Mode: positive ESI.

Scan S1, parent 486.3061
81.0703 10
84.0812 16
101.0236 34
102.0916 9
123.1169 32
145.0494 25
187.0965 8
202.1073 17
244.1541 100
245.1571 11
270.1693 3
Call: Low-mass fragments fit 123.1169 C9H15+, 102.0916 C5H12NO+, 101.0236 C4H5O3+, 84.0812 C5H10N+, 81.0703 C6H9+. Often a marker: 84.0812 (lysine or pipecolate immonium); isomers are possible. RT = 3.5 min

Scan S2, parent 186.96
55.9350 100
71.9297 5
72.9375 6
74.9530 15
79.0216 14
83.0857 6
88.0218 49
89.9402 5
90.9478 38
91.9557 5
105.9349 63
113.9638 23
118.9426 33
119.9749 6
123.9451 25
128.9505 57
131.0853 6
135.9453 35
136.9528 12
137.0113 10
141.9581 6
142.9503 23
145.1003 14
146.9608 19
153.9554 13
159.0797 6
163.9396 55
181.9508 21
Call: Reads as inorganic or metal-containing ion. Estimated probability 0.80. RT = 3.5 min

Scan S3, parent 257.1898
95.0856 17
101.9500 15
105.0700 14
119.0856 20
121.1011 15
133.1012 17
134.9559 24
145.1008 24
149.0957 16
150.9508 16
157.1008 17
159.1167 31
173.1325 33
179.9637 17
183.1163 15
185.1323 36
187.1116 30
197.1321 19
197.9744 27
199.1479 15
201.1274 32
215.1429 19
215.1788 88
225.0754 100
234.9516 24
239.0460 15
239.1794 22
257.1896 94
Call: Low-mass fragments fit 173.1325 C13H17+, 159.1167 C12H15+, 133.1012 C10H13+, 121.1011 C9H13+, 119.0856 C9H11+, 105.0700 C8H9+, 95.0856 C7H11+. RT = 3.5 min

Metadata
Species: Euphorbiaceae
Instrument: Q-Exactive Plus
Preparation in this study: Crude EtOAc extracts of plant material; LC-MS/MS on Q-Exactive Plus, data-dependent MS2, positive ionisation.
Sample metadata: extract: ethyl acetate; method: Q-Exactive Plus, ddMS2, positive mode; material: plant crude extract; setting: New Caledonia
Title: New Caledonian Euphorbiaceae part2
